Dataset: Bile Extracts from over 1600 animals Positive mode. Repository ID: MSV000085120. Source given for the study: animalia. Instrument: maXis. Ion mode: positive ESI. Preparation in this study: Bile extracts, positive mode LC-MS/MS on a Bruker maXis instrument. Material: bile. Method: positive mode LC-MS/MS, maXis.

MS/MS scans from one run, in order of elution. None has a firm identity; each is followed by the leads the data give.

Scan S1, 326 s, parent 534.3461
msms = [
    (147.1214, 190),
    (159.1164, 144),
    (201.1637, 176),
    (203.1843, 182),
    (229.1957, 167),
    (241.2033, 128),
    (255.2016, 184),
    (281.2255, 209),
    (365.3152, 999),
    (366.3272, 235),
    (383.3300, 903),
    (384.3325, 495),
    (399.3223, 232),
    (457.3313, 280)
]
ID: Composition C27H52NO7S+; not identified further. A better scan would help confirm this.

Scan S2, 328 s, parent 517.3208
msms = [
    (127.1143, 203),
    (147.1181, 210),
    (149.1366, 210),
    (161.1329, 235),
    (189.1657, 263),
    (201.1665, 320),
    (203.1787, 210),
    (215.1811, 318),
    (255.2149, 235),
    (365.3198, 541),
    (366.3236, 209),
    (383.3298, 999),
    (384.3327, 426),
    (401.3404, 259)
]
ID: Composition C27H49O7S+; not identified further. A better scan would help confirm this. Some main peaks are unassigned, so the spectrum may be mixed.

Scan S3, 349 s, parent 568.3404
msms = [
    (104.1115, 347),
    (105.0726, 65),
    (133.1072, 66),
    (154.9882, 50, "C6H4O3P+"),
    (156.0201, 49),
    (156.0990, 45),
    (171.1199, 47),
    (184.0750, 999, "C12H10NO+"),
    (185.0798, 52),
    (186.0267, 48),
    (219.1796, 61),
    (385.2625, 114),
    (481.2324, 73, "C25H38O7P+ (loss of C5H13N)"),
    (507.2529, 136)
]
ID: Tentative composition C30H51NO7P+. Estimated probability 0.83.

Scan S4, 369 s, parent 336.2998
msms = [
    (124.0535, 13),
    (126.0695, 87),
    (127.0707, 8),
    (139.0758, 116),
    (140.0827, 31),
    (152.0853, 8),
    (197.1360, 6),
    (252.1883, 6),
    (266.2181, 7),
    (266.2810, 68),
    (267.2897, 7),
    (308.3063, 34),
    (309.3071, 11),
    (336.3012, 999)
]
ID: Tentative composition C20H38N3O+. A better scan would help confirm this.

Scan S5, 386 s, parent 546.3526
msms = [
    (104.1106, 542),
    (140.0722, 166),
    (146.9841, 308, "C4H4O4P+"),
    (163.0108, 60),
    (176.9939, 56),
    (184.0746, 80),
    (337.1803, 64),
    (341.2972, 368),
    (342.3046, 71),
    (443.2531, 57, "C21H41NaO6P+"),
    (487.2782, 999, "C23H45NaO7P+ (loss of C3H9N)"),
    (488.2765, 221, "C22H44NNaO7P+ (loss of C4H10)"),
    (502.3239, 62),
    (544.2491, 164)
]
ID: A weak lead: LPC 18:0, C26H54NO7P, [M+Na]+. Estimated probability 0.52.

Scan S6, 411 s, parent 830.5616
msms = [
    (146.9819, 133, "C2H5NaO4P+"),
    (164.9831, 52),
    (184.0755, 999, "C12H10NO+"),
    (185.0703, 68),
    (478.3214, 54),
    (498.9286, 51),
    (502.2856, 84, "C23H46NNaO7P+"),
    (502.3195, 77),
    (625.4918, 62),
    (626.5226, 47),
    (647.4918, 168),
    (648.4905, 104),
    (771.4980, 115, "C43H73NaO8P+ (loss of C3H9N)"),
    (830.5568, 94, "C46H82NNaO8P+ precursor")
]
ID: Tentative composition C46H82NNaO8P+. A better scan would help confirm this. Estimated probability 0.87.

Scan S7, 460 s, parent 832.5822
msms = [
    (146.9828, 196, "C4H4O4P+"),
    (184.0754, 999, "C12H10NO+"),
    (185.0786, 44),
    (575.5109, 69),
    (627.5359, 41, "C41H71O4+"),
    (647.4994, 78),
    (648.5020, 48),
    (649.5157, 120),
    (650.5242, 53),
    (652.6007, 41, "C44H78NO2+"),
    (771.4843, 42),
    (773.5010, 47),
    (830.5730, 55)
]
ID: Likely the lipid PC 40:7 (C48H82NO8P, [M+H]+). Estimated probability 0.71.

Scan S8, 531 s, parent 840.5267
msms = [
    (146.9798, 121),
    (184.0208, 41, "C5H7NNaO5+"),
    (184.0750, 999, "C12H10NO+"),
    (185.0781, 90),
    (186.0835, 68),
    (565.2438, 43),
    (599.5071, 90, "C39H67O4+"),
    (600.5045, 52, "C33H72NNaO4P+"),
    (723.4803, 123),
    (782.5610, 122)
]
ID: Tentative composition C43H80NNaO11P+. Another ion of the same compound would help confirm this. Estimated probability 0.58.

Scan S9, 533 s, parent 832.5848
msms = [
    (146.9843, 557, "C4H4O4P+"),
    (184.0756, 999, "C12H10NO+"),
    (208.0024, 74),
    (341.3060, 92, "C21H41O3+"),
    (627.5266, 119),
    (628.5349, 72),
    (649.3947, 43),
    (649.5165, 627),
    (650.5178, 333),
    (651.5278, 102),
    (773.5143, 335, "C43H75NaO8P+ (loss of C3H9N)"),
    (774.5121, 184),
    (775.5203, 58, "C43H77NaO8P+ (loss of C3H7N)"),
    (832.5784, 336, "C46H84NNaO8P+ precursor")
]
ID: Tentative composition C46H84NNaO8P+. Estimated probability 0.61.

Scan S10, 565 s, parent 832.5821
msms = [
    (146.9843, 646, "C4H4O4P+"),
    (164.9969, 89),
    (184.0743, 953),
    (208.0001, 192),
    (341.3055, 77, "C21H41O3+"),
    (469.2730, 68),
    (489.2317, 64),
    (627.5355, 196),
    (649.5180, 999),
    (650.5238, 502),
    (651.5208, 98),
    (773.5099, 510, "C43H75NaO8P+ (loss of C3H9N)"),
    (774.5200, 300),
    (832.5845, 434, "C46H84NNaO8P+ precursor")
]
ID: Tentative composition C46H84NNaO8P+. Estimated probability 0.61.

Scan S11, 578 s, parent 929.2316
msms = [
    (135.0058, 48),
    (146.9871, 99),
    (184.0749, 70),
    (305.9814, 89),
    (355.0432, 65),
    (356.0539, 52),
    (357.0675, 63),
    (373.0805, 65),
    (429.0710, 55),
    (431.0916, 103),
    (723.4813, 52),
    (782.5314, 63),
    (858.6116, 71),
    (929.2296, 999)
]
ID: Reads as siloxane background ion. A better scan would help confirm this. Estimated probability 0.85.

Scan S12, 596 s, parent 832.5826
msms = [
    (146.9828, 825),
    (184.0743, 577),
    (226.9494, 116),
    (341.3067, 120),
    (627.5272, 204),
    (649.3309, 89),
    (649.5154, 999),
    (650.5220, 315),
    (651.5349, 191),
    (773.5127, 469, "C43H75NaO8P+ (loss of C3H9N)"),
    (774.4818, 161),
    (774.5180, 226),
    (775.5091, 88),
    (832.5774, 406, "C46H84NNaO8P+ precursor")
]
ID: Tentative composition C46H84NNaO8P+. Estimated probability 0.61.

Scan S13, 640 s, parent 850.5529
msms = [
    (146.9835, 999, "C4H4O4P+"),
    (226.9559, 107, "C2H5NaO9P+"),
    (577.5134, 270),
    (578.5169, 130),
    (579.5153, 99),
    (599.4916, 631),
    (600.4894, 179),
    (723.3439, 92),
    (723.4465, 210),
    (723.4954, 565),
    (724.4858, 359),
    (725.5129, 119),
    (782.5567, 896),
    (783.5712, 449)
]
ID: Tentative composition C45H82NNaO10P+. Another ion of the same compound would help confirm this. Estimated probability 0.65.

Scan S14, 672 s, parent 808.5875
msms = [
    (146.9843, 999, "C4H4O4P+"),
    (164.9980, 57),
    (184.0763, 539, "C12H10NO+"),
    (465.2340, 63, "C23H39NaO6P+"),
    (603.4539, 41),
    (603.5298, 320),
    (604.5363, 83),
    (625.5175, 479),
    (626.5263, 269),
    (749.5123, 424, "C41H75NaO8P+ (loss of C3H9N)"),
    (750.5153, 161),
    (808.5782, 440, "C44H84NNaO8P+ precursor")
]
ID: Tentative composition C44H84NNaO8P+. A better scan would help confirm this. Estimated probability 0.89.

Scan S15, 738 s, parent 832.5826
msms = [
    (146.9845, 477, "C4H4O4P+"),
    (184.0728, 999),
    (207.9986, 215),
    (226.9521, 50),
    (627.5392, 90),
    (649.4572, 95),
    (649.5096, 280),
    (650.5143, 138),
    (651.5234, 50),
    (652.6077, 53),
    (745.4876, 58),
    (773.5055, 175, "C43H75NaO8P+ (loss of C3H9N)"),
    (774.5107, 76),
    (832.5828, 155, "C46H84NNaO8P+ precursor")
]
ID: Tentative composition C46H84NNaO8P+. Estimated probability 0.61.
